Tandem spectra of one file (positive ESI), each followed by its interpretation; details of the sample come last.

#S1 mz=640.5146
large [> 50 %]: 313.273 [C19H37O3+] / 507.404 [C31H55O5+] / 81.070 [C6H9+]
medium [15–50 %]: 95.085 [C7H11+] / 93.070 [C7H9+] / 269.174 [C15H25O4+] / 71.086 [C5H11+] / 79.054 [C6H7+] / 275.200 [C18H27O2+] / 83.086 [C6H11+] / 493.388 [C30H53O5+] / 109.101 [C8H13+] / 107.085 [C8H11+] / 91.054 [C7H7+] / 255.158 [C14H23O4+] / 85.101 [C6H13+] / 135.117 / 349.237 [C21H33O4+] / 105.070 [C8H9+] / 133.101 / 119.085 [C9H11+] / 121.101 / 149.132 [C11H17+]
small [≤ 15 %]: 131.085 [C10H11+] / 159.116 [C12H15+] / 97.101 [C7H13+] / 145.101 [C11H13+] / 587.466 [C37H63O5+] / 97.065 [C6H9O+] / 117.070 [C9H9+] / 123.117 / 95.049 [C6H7O+] / 338.317 / 147.117 / 239.237 [C16H31O+] / 257.190 [C18H25O+]
Assignment: C37H70NO7+; most likely C37H66O7 as [M+NH4]+. No structure assigned. Retention time: 756 s.

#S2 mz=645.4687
large [> 50 %]: 645.469 [precursor]
medium [15–50 %]: 333.203 [C18H30NaO4+]
small [≤ 15 %]: 389.229 [C21H34NaO5+] / 81.070 [C6H9+] / 95.085 [C7H11+] / 137.060 [C8H9O2+] / 313.275 [C19H37O3+] / 109.101 [C8H13+] / 71.086 [C5H11+] / 107.085 [C8H11+] / 93.070 [C7H9+] / 133.101 / 267.847 / 508.928 / 516.094 / 173.881 / 135.117 / 277.178 / 311.282 / 83.086 [C6H11+] / 71.894
Assignment: Best ion formula, uncertain: C37H66NaO7+. Retention time: 751 s.

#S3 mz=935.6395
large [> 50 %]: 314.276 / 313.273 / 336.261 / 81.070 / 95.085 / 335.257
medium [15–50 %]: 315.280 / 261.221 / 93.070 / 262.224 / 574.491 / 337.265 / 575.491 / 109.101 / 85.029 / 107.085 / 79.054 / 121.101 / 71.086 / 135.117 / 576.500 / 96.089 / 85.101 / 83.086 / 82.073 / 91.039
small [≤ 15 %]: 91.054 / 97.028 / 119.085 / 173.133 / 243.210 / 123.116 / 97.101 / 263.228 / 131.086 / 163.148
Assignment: Small ions: 163.148 C12H19+, 131.086 C10H11+, 119.085 C9H11+, 109.101 C8H13+, 107.085 C8H11+, 97.101 C7H13+, 97.028 C5H5O2+, 95.085 C7H11+, 93.070 C7H9+, 91.054 C7H7+, 91.039 C3H7O3+, 85.101 C6H13+, 85.029 C4H5O2+, 83.086 C6H11+, 81.070 C6H9+, 79.054 C6H7+, 71.086 C5H11+. Retention time: 760 s.

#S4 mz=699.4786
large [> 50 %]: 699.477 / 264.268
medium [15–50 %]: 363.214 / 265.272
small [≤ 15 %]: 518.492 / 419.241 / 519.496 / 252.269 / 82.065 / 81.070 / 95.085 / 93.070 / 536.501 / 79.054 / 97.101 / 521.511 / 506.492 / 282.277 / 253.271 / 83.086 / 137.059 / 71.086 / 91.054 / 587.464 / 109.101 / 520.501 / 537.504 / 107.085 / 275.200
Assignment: Small ions: 95.085 C7H11+, 93.070 C7H9+, 82.065 C5H8N+, 81.070 C6H9+. Retention time: 763 s.

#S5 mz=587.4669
large [> 50 %]: 587.468 [precursor] / 81.070 [C6H9+]
medium [15–50 %]: 95.085 [C7H11+] / 93.070 [C7H9+] / 250.178 / 109.101 [C8H13+] / 107.085 [C8H11+] / 79.054 [C6H7+] / 121.101 / 135.117 / 105.070 [C8H9+] / 119.085 [C9H11+] / 133.101 / 147.117 / 569.455 [C37H61O4+] / 91.054 [C7H7+] / 159.117 [C12H15+] / 309.242 [C19H33O3+] / 131.086 [C10H11+]
small [≤ 15 %]: 145.101 [C11H13+] / 83.086 [C6H11+] / 149.133 [C11H17+] / 123.116 / 335.258 [C21H35O3+] / 161.132 [C12H17+] / 173.133 [C13H17+] / 261.222 [C18H29O+] / 97.101 [C7H13+] / 495.418 [C34H55O2+] / 311.260 / 337.275 / 513.433 / 117.070 [C9H9+] / 71.086 [C5H11+] / 97.065 [C6H9O+] / 177.164 [C13H21+]
Assignment: Best ion formula, uncertain: C37H63O5+. Class: Glycerolipids. Retention time: 738 s.

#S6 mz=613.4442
large [> 50 %]: 137.060 [C8H9O2+] / 277.180 [C17H25O3+]
medium [15–50 %]: 81.070 [C6H9+] / 95.086 [C7H11+] / 109.101 [C8H13+] / 295.191 [C17H27O4+] / 231.174 [C16H23O+]
small [≤ 15 %]: 147.117 / 135.116 / 79.054 [C6H7+] / 111.044 [C6H7O2+] / 121.101 / 119.085 [C9H11+] / 249.185 [C16H25O2+] / 93.070 [C7H9+] / 107.086 [C8H11+] / 173.133 [C13H17+] / 133.101 / 91.054 [C7H7+] / 105.070 [C8H9+] / 145.101 [C11H13+] / 476.421 / 149.132 [C11H17+] / 240.158 / 112.918 / 161.132 [C12H17+] / 175.148 [C13H19+] / 151.076 [C9H11O2+]
Assignment: Best ion formula, uncertain: C38H61O6+. Retention time: 742 s.

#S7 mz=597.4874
large [> 50 %]: 597.485 [precursor]
medium [15–50 %]: 81.070 [C6H9+] / 95.086 [C7H11+] / 93.070 [C7H9+] / 109.101 [C8H13+] / 107.086 [C8H11+] / 79.055 [C6H7+]
small [≤ 15 %]: 312.326 / 121.101 / 311.294 [C20H39O2+] / 145.101 [C11H13+] / 135.117 / 119.085 [C9H11+] / 319.224 / 147.117 / 88.076 / 133.102 / 541.458 / 444.089 / 91.054 [C7H7+] / 414.861 / 102.091 / 149.132 [C11H17+] / 314.124
Assignment: Best ion formula, uncertain: C39H65O4+. Retention time: 722 s.

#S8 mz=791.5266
large [> 50 %]: 791.527 [precursor]
medium [15–50 %]: 497.310
small [≤ 15 %]: 535.291 / 317.209 [C18H30NaO3+] / 81.070 [C6H9+] / 91.039 [C3H7O3+] / 97.028 [C5H5O2+] / 85.028 [C4H5O2+] / 127.039 [C6H7O3+] / 372.762 / 71.086 [C5H11+] / 313.274 [C19H37O3+] / 73.029 [C3H5O2+] / 633.637 / 243.083 [C9H16NaO6+] / 598.247 / 95.085 [C7H11+] / 362.736 / 579.304 / 584.539 / 326.246
Assignment: Best ion formula, uncertain: C43H76NaO11+. Retention time: 741 s.

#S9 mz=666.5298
large [> 50 %]: 531.404 / 81.070 [C6H9+]
medium [15–50 %]: 95.086 [C7H11+] / 93.070 [C7H9+] / 79.054 [C6H7+] / 337.274 [C21H37O3+] / 359.028 / 107.086 [C8H11+] / 91.058 / 109.101 [C8H13+] / 269.175 [C15H25O4+] / 133.101
small [≤ 15 %]: 105.069 [C8H9+] / 121.101 / 91.053 [C7H7+] / 161.132 [C12H17+] / 351.253 [C21H35O4+] / 99.080 [C6H11O+] / 131.086 [C10H11+] / 117.069 [C9H9+] / 135.117 / 167.055 [C5H11O6+] / 95.049 [C6H7O+] / 123.116 / 149.132 [C11H17+] / 83.049 [C5H7O+] / 83.085 [C6H11+] / 429.086 / 119.085 [C9H11+] / 97.101 [C7H13+] / 175.149 [C13H19+] / 513.394 / 400.719 / 177.126 [C12H17O+] / 111.080 [C7H11O+]
Assignment: Best ion formula, uncertain: C39H72NO7+. Retention time: 739 s.

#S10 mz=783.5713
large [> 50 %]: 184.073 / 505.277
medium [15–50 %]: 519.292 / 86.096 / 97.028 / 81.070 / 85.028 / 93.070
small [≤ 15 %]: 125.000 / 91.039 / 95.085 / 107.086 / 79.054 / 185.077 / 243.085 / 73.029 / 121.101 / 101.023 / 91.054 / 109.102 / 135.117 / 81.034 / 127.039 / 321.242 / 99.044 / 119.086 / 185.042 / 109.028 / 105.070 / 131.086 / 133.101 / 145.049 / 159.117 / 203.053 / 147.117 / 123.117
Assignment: Small ions: 127.039 C6H7O3+, 109.102 C8H13+, 107.086 C8H11+, 101.023 C4H5O3+, 97.028 C5H5O2+, 95.085 C7H11+, 93.070 C7H9+, 91.054 C7H7+, 91.039 C3H7O3+, 86.096 C5H12N+, 85.028 C4H5O2+, 81.070 C6H9+, 81.034 C5H5O+, 79.054 C6H7+, 73.029 C3H5O2+. Retention time: 727 s.

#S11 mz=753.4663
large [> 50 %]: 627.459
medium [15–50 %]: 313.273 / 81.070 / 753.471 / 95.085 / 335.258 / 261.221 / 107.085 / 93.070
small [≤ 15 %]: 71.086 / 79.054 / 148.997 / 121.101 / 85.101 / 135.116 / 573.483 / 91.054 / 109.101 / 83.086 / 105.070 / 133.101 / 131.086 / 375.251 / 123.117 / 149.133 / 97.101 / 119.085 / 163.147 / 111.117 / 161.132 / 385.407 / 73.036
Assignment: Small ions: 149.133 C11H17+, 131.086 C10H11+, 119.085 C9H11+, 111.117 C8H15+, 109.101 C8H13+, 107.085 C8H11+, 105.070 C8H9+, 97.101 C7H13+, 95.085 C7H11+, 93.070 C7H9+, 91.054 C7H7+, 85.101 C6H13+, 83.086 C6H11+, 81.070 C6H9+, 79.054 C6H7+, 71.086 C5H11+. Ranked ion formulas (unconfirmed): C41H66N2NaO9+ (96% of fragment height). Retention time: 761 s.

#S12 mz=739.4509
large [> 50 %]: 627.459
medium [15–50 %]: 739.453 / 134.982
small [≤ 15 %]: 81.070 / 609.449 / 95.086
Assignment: Small ions: 95.086 C7H11+, 81.070 C6H9+. Ranked ion formulas (unconfirmed): C38H69NaO10P+ (100% of fragment height). Retention time: 745 s.

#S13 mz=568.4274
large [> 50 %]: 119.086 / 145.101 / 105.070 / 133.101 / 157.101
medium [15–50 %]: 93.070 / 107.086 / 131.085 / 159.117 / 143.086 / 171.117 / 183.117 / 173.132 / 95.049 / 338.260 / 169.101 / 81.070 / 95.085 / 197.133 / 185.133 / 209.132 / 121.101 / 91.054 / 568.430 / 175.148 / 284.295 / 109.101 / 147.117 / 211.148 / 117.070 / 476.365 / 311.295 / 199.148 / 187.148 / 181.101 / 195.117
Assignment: Small ions: 173.132 C13H17+, 171.117 C13H15+, 169.101 C13H13+, 159.117 C12H15+, 157.101 C12H13+, 145.101 C11H13+, 143.086 C11H11+, 131.085 C10H11+, 119.086 C9H11+, 117.070 C9H9+, 109.101 C8H13+, 107.086 C8H11+, 105.070 C8H9+, 95.085 C7H11+, 95.049 C6H7O+, 93.070 C7H9+, 91.054 C7H7+, 81.070 C6H9+. Possible markers: 91.054 (benzyl or tropylium). Ranked ion formulas (unconfirmed): C36H59NO2P+ (100% of fragment height). Retention time: 728 s.

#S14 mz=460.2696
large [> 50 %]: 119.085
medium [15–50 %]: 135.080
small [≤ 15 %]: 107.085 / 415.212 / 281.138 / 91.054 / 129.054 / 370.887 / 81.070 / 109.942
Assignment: Ranked ion formulas (unconfirmed): C26H38NO6+ (78% of fragment height). Under C26H38NO6+: peaks explained: 415.212 C24H31O6+, 135.080 C9H11O+, 119.085 C9H11+, 107.085 C8H11+. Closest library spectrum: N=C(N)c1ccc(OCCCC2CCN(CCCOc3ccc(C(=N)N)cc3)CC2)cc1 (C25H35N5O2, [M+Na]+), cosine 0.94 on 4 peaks; too weak to name it. Retention time: 746 s.

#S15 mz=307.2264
large [> 50 %]: 307.226 [precursor] / 81.070 [C6H9+] / 93.070 [C7H9+]
medium [15–50 %]: 95.085 [C7H11+] / 79.054 [C6H7+] / 107.085 [C8H11+] / 121.101 / 109.101 [C8H13+] / 91.054 [C7H7+] / 135.117
small [≤ 15 %]: 215.179 [C16H23+] / 133.101 / 105.070 [C8H9+] / 123.116 / 145.101 [C11H13+] / 79.058 / 173.133 [C13H17+] / 117.069 [C9H9+] / 147.117 / 119.086 [C9H11+] / 175.200 / 262.862 / 104.876 / 135.925 / 95.049 [C6H7O+]
Assignment: Tentatively the lipid MG 16:3 (C19H32O4, [M+H-H2O]+). Retention time: 743 s.

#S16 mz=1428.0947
large [> 50 %]: 262.253 [C18H32N+]
medium [15–50 %]: 516.477 [C34H62NO2+] / 534.488 / 696.539
small [≤ 15 %]: 94.065 [C6H8N+] / 250.253 [C17H32N+] / 95.085 [C7H11+] / 280.263 [C18H34NO+] / 93.070 [C7H9+] / 121.101 / 81.070 [C6H9+] / 119.085 [C9H11+] / 79.054 / 518.491 / 245.225 / 91.054 / 133.101 / 107.085 / 135.117 / 272.258 / 83.086 / 82.065 / 95.073 / 109.101 / 96.081 / 105.070 / 504.475 / 97.101
Assignment: Tentatively the lipid HexCer 34:2;O3 (C40H75NO9, [2M+H]+). Another ion of the same compound would help confirm this. Retention time: 730 s.

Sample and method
Listed for the study as a whole: Homo sapiens, Solanum lycopersicum
Mass spectrometer: Q Exactive
Extract: 70/30 methanol/water, SPE
Material: mixture of extracts
Method: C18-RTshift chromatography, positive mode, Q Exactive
Group: mixture percent fecal 1_fecal 2_tomato_serum: 25_0_75_0
Dataset: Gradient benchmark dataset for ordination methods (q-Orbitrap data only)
